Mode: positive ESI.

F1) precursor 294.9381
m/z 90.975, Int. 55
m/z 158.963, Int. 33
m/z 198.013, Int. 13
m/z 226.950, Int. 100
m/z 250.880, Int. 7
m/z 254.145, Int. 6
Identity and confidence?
Reads as salt cluster ion (C4O4F6Na3+). RT 9.9 min.

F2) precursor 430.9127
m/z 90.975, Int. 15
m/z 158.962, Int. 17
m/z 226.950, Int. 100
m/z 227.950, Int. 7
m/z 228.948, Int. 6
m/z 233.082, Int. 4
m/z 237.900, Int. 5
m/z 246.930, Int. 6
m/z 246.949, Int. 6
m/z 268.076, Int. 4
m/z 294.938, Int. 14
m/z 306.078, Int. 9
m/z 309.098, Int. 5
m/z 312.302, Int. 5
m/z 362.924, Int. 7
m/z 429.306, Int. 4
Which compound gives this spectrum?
Reads as inorganic or metal-containing ion. RT 9.9 min.

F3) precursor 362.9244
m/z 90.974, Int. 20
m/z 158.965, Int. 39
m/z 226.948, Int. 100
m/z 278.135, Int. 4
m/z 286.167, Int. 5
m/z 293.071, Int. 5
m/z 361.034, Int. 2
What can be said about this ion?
Reads as inorganic or metal-containing ion. RT 9.9 min.

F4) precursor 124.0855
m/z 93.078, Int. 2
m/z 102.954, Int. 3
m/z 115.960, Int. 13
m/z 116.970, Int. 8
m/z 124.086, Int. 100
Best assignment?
Best ion formula, uncertain: C6H10N3+. Possibly formed in the source. RT 9.9 min.

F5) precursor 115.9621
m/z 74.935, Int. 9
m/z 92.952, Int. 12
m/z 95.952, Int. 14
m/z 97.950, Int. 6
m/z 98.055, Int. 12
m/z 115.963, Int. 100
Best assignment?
Reads as inorganic or metal-containing ion. A better scan would help confirm this. RT 9.9 min.

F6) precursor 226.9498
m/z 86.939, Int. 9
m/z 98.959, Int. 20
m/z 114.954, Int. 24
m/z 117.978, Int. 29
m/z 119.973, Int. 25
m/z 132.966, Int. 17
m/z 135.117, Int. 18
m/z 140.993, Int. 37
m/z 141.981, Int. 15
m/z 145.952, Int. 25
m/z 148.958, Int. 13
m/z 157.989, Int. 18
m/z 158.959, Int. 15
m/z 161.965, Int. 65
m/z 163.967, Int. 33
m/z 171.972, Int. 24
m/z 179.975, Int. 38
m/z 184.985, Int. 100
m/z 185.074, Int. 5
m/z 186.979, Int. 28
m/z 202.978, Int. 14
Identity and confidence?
Reads as inorganic or metal-containing ion. A better scan would help confirm this. RT 9.9 min.

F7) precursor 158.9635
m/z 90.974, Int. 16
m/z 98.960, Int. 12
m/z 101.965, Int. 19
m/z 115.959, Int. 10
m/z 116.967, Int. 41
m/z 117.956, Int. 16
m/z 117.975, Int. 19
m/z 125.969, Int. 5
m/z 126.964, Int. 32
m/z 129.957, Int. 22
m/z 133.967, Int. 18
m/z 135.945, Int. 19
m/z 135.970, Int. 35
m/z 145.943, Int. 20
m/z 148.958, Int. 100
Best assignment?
Reads as inorganic or metal-containing ion. A better scan would help confirm this. RT 10.0 min.

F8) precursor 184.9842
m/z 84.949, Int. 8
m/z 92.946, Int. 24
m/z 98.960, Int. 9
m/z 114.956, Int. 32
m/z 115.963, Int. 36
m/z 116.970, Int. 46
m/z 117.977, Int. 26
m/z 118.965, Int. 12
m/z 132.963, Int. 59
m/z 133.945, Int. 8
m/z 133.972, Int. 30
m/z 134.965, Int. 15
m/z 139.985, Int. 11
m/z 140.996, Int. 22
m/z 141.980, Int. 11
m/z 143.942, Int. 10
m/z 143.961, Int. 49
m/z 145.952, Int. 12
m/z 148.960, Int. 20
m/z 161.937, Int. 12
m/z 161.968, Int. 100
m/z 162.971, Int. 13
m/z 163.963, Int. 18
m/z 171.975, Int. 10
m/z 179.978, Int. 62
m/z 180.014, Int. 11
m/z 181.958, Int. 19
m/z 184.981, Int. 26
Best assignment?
Reads as inorganic or metal-containing ion. RT 10.0 min.

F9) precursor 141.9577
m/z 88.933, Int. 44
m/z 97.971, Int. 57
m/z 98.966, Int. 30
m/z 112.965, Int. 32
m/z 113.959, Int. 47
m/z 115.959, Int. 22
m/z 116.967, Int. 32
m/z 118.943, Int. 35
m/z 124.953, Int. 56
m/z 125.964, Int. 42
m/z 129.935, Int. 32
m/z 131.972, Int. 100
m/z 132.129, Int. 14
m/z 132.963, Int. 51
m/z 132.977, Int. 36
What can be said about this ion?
Reads as inorganic or metal-containing ion. A better scan would help confirm this. RT 10.0 min.

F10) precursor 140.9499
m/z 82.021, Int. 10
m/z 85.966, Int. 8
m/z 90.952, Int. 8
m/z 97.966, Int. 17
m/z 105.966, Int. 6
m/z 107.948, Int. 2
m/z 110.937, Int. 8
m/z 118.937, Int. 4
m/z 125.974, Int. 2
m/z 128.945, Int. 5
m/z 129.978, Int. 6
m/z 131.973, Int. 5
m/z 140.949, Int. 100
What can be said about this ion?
Reads as inorganic or metal-containing ion. A better scan would help confirm this. RT 10.0 min.

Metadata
Sample origin: Staphylococcus aureus
Instrument: maXis
Preparation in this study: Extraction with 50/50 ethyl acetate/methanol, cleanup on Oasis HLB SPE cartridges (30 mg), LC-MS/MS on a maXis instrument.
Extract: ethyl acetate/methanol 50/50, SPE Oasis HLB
Material: bacterial isolate extract
Clinical group: atopic dermatitis
Title: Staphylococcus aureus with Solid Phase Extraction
